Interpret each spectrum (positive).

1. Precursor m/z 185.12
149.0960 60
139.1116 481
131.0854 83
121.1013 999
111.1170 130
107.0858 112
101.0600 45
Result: Small ions: 131.0854 C10H11+. Formula: undetermined. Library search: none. RT = 3.2 min

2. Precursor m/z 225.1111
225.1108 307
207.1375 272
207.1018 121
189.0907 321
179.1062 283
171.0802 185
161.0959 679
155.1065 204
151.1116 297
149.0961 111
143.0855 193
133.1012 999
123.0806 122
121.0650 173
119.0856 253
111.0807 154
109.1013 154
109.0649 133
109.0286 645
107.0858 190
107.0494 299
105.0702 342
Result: Small ions: 155.1065 C9H15O2+, 151.1116 C10H15O+, 149.0961 C10H13O+, 123.0806 C8H11O+, 121.0650 C8H9O+, 119.0856 C9H11+, 111.0807 C7H11O+, 109.1013 C8H13+, 109.0649 C7H9O+, 109.0286 C6H5O2+, 107.0858 C8H11+, 107.0494 C7H7O+, 105.0702 C8H9+. Formula: undetermined. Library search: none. RT = 3.2 min

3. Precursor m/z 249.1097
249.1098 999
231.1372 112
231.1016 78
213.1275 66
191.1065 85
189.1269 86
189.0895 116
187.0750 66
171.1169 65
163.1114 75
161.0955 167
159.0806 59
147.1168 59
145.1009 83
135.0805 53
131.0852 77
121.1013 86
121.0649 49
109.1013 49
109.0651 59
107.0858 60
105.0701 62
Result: Small ions: 147.1168 C11H15+, 135.0805 C9H11O+, 121.0649 C8H9O+, 109.1013 C8H13+, 109.0651 C7H9O+, 107.0858 C8H11+, 105.0701 C8H9+. Formula: undetermined. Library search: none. RT = 3.2 min

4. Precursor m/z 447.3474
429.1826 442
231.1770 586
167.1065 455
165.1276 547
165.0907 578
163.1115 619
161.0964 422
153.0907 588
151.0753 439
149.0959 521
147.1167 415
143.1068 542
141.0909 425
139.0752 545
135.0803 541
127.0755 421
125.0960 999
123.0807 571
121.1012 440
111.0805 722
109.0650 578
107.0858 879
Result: Small ions: 165.1276 C11H17O+, 163.1115 C11H15O+, 149.0959 C10H13O+, 147.1167 C11H15+, 143.1068 C8H15O2+, 141.0909 C8H13O2+, 135.0803 C9H11O+, 127.0755 C7H11O2+, 125.0960 C8H13O+, 123.0807 C8H11O+, 111.0805 C7H11O+, 109.0650 C7H9O+, 107.0858 C8H11+. Formula: undetermined. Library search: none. RT = 3.2 min

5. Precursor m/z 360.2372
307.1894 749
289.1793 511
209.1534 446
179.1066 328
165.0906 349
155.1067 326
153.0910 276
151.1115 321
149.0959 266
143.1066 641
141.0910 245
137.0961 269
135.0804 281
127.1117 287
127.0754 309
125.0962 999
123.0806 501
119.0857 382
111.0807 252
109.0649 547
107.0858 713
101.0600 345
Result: Small ions: 155.1067 C9H15O2+, 151.1115 C10H15O+, 149.0959 C10H13O+, 143.1066 C8H15O2+, 141.0910 C8H13O2+, 137.0961 C9H13O+, 135.0804 C9H11O+, 127.1117 C8H15O+, 127.0754 C7H11O2+, 125.0962 C8H13O+, 123.0806 C8H11O+, 119.0857 C9H11+, 111.0807 C7H11O+, 109.0649 C7H9O+, 107.0858 C8H11+, 101.0600 C5H9O2+. Formula: undetermined. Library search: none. RT = 3.2 min

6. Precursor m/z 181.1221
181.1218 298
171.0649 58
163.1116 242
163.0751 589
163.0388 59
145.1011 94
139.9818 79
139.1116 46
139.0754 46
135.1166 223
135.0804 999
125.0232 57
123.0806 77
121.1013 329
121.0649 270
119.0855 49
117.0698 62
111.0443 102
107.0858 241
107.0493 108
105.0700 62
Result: Small ions: 163.1116 C11H15O+, 135.1166 C10H15+, 135.0804 C9H11O+, 123.0806 C8H11O+, 121.0649 C8H9O+, 111.0443 C6H7O2+, 107.0858 C8H11+, 107.0493 C7H7O+, 105.0700 C8H9+. Formula: undetermined. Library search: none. RT = 3.2 min

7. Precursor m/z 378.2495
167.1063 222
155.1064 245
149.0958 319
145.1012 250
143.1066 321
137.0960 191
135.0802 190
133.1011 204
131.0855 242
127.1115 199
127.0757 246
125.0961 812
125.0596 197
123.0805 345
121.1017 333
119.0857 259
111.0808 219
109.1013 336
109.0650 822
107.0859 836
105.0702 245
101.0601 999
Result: Small ions: 155.1064 C9H15O2+, 149.0958 C10H13O+, 145.1012 C11H13+, 143.1066 C8H15O2+, 137.0960 C9H13O+, 135.0802 C9H11O+, 131.0855 C10H11+, 127.1115 C8H15O+, 127.0757 C7H11O2+, 125.0961 C8H13O+, 125.0596 C7H9O2+, 123.0805 C8H11O+, 119.0857 C9H11+, 111.0808 C7H11O+, 109.1013 C8H13+, 109.0650 C7H9O+, 107.0859 C8H11+, 105.0702 C8H9+, 101.0601 C5H9O2+. Formula: undetermined. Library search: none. RT = 3.2 min

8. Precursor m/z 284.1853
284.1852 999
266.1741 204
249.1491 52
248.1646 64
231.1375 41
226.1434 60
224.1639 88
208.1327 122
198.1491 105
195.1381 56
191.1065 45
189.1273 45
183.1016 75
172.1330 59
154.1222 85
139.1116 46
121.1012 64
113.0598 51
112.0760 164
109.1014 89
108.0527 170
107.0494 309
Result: Small ions: 172.1330 C9H18NO2+, 139.1116 C9H15O+, 113.0598 C6H9O2+, 112.0760 C6H10NO+, 109.1014 C8H13+, 107.0494 C7H7O+. Formula: undetermined. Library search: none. RT = 3.2 min

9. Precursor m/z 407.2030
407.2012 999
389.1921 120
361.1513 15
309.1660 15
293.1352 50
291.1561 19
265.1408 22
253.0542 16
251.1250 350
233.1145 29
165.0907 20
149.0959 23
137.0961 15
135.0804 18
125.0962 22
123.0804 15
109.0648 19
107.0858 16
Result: Small ions: 149.0959 C10H13O+, 135.0804 C9H11O+, 125.0962 C8H13O+, 109.0648 C7H9O+. Formula: undetermined. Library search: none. RT = 3.2 min

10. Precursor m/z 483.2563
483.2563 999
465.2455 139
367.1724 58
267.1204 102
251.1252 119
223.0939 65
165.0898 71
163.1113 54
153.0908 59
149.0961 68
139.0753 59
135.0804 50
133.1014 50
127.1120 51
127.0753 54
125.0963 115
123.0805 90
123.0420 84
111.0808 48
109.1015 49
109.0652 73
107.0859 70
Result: Small ions: 149.0961 C10H13O+, 135.0804 C9H11O+, 127.1120 C8H15O+, 127.0753 C7H11O2+, 125.0963 C8H13O+, 123.0805 C8H11O+, 111.0808 C7H11O+, 109.1015 C8H13+, 109.0652 C7H9O+, 107.0859 C8H11+. Formula: undetermined. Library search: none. RT = 3.2 min

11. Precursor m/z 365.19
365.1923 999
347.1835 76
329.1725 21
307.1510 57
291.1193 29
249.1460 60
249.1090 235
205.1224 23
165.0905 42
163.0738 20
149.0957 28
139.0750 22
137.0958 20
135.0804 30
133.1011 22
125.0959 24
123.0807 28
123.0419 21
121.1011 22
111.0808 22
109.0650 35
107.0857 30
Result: Small ions: 137.0958 C9H13O+, 135.0804 C9H11O+, 125.0959 C8H13O+, 123.0807 C8H11O+, 111.0808 C7H11O+, 109.0650 C7H9O+, 107.0857 C8H11+. Formula: undetermined. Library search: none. RT = 3.2 min

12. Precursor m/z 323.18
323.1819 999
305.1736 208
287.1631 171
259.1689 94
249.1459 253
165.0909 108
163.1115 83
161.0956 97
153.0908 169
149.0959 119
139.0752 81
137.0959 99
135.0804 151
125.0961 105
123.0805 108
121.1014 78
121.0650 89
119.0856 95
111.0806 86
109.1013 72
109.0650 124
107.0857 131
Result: Small ions: 163.1115 C11H15O+, 149.0959 C10H13O+, 137.0959 C9H13O+, 135.0804 C9H11O+, 125.0961 C8H13O+, 123.0805 C8H11O+, 121.0650 C8H9O+, 119.0856 C9H11+, 111.0806 C7H11O+, 109.1013 C8H13+, 109.0650 C7H9O+, 107.0857 C8H11+. Formula: undetermined. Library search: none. RT = 3.2 min

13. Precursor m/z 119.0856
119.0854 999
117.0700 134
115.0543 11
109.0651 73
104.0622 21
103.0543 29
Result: Small ions: 117.0700 C9H9+, 103.0543 C8H7+. Formula: undetermined. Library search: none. RT = 3.3 min

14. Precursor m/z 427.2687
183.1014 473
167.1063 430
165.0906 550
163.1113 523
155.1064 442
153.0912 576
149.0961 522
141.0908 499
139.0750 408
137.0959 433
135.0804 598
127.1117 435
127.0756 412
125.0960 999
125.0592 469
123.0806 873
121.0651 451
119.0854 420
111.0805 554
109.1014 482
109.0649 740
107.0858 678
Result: Small ions: 155.1064 C9H15O2+, 153.0912 C9H13O2+, 149.0961 C10H13O+, 141.0908 C8H13O2+, 137.0959 C9H13O+, 135.0804 C9H11O+, 127.1117 C8H15O+, 127.0756 C7H11O2+, 125.0960 C8H13O+, 123.0806 C8H11O+, 121.0651 C8H9O+, 119.0854 C9H11+, 111.0805 C7H11O+, 109.1014 C8H13+, 109.0649 C7H9O+, 107.0858 C8H11+. Formula: undetermined. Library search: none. RT = 3.3 min

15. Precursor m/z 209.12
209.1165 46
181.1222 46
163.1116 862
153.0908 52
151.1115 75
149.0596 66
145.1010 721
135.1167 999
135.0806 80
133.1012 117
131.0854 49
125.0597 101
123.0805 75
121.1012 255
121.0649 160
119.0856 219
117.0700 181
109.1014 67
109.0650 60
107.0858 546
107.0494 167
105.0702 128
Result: Formula: undetermined. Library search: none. RT = 3.3 min

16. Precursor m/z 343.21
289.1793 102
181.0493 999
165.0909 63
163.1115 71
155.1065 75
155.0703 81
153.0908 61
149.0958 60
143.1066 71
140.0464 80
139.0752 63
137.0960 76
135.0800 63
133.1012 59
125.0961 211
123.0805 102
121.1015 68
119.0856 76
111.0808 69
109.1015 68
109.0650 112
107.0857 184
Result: Small ions: 163.1115 C11H15O+, 155.1065 C9H15O2+, 155.0703 C8H11O3+, 149.0958 C10H13O+, 143.1066 C8H15O2+, 137.0960 C9H13O+, 125.0961 C8H13O+, 123.0805 C8H11O+, 119.0856 C9H11+, 111.0808 C7H11O+, 109.1015 C8H13+, 109.0650 C7H9O+, 107.0857 C8H11+. Formula: undetermined. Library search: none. RT = 3.3 min

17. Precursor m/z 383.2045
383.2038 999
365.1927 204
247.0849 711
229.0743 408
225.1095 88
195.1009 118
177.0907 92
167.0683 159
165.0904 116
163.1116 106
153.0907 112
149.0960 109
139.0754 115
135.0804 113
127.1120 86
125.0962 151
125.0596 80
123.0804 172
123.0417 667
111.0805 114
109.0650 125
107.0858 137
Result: Small ions: 163.1116 C11H15O+, 149.0960 C10H13O+, 135.0804 C9H11O+, 127.1120 C8H15O+, 125.0962 C8H13O+, 125.0596 C7H9O2+, 123.0804 C8H11O+, 111.0805 C7H11O+, 109.0650 C7H9O+, 107.0858 C8H11+. Formula: undetermined. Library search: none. RT = 3.3 min

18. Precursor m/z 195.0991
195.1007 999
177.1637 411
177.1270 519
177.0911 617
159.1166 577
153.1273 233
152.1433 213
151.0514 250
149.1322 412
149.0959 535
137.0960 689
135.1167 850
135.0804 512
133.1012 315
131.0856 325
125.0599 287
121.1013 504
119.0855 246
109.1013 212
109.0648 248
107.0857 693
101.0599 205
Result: Small ions: 125.0599 C7H9O2+, 109.1013 C8H13+, 101.0599 C5H9O2+. Formula: undetermined. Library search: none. RT = 3.3 min

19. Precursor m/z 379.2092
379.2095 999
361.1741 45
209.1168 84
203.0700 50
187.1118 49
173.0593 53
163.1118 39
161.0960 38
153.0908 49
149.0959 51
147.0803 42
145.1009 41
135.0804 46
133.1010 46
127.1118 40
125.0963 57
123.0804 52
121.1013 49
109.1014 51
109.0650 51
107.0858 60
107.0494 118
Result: Small ions: 163.1118 C11H15O+, 149.0959 C10H13O+, 145.1009 C11H13+, 135.0804 C9H11O+, 127.1118 C8H15O+, 125.0963 C8H13O+, 123.0804 C8H11O+, 109.1014 C8H13+, 109.0650 C7H9O+, 107.0858 C8H11+, 107.0494 C7H7O+. Formula: undetermined. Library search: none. RT = 3.3 min

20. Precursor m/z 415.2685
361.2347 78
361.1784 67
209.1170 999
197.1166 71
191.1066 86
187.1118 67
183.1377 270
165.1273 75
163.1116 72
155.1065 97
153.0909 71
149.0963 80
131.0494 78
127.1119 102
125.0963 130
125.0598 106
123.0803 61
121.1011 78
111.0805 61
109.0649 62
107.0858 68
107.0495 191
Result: Small ions: 165.1273 C11H17O+, 163.1116 C11H15O+, 155.1065 C9H15O2+, 149.0963 C10H13O+, 127.1119 C8H15O+, 125.0963 C8H13O+, 125.0598 C7H9O2+, 123.0803 C8H11O+, 111.0805 C7H11O+, 109.0649 C7H9O+, 107.0858 C8H11+, 107.0495 C7H7O+. Formula: undetermined. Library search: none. RT = 3.3 min

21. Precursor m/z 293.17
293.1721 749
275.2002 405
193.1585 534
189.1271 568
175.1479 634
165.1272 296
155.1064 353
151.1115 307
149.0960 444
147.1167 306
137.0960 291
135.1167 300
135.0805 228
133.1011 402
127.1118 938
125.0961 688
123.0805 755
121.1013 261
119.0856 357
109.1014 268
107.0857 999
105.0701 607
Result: Small ions: 155.1064 C9H15O2+, 149.0960 C10H13O+, 147.1167 C11H15+, 137.0960 C9H13O+, 135.1167 C10H15+, 135.0805 C9H11O+, 127.1118 C8H15O+, 125.0961 C8H13O+, 123.0805 C8H11O+, 119.0856 C9H11+, 109.1014 C8H13+, 107.0857 C8H11+, 105.0701 C8H9+. Formula: undetermined. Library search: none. RT = 3.3 min

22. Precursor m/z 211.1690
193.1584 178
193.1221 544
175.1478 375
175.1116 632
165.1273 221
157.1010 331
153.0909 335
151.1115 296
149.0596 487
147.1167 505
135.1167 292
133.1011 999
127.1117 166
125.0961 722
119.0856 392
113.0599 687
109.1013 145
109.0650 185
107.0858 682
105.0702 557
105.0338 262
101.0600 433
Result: Small ions: 165.1273 C11H17O+, 151.1115 C10H15O+, 135.1167 C10H15+, 127.1117 C8H15O+, 125.0961 C8H13O+, 113.0599 C6H9O2+, 109.1013 C8H13+, 109.0650 C7H9O+, 107.0858 C8H11+, 101.0600 C5H9O2+. Formula: undetermined. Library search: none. RT = 3.3 min

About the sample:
The study covers: Homo sapiens, Felis catus
Mass spectrometer: qExactive
Preparation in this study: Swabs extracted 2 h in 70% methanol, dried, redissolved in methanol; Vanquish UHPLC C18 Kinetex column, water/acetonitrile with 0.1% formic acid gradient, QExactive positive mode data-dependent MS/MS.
Extract: 70% methanol swab extract
Method: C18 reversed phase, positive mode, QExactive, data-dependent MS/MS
Project: Fermentation Festival Samples GNPS
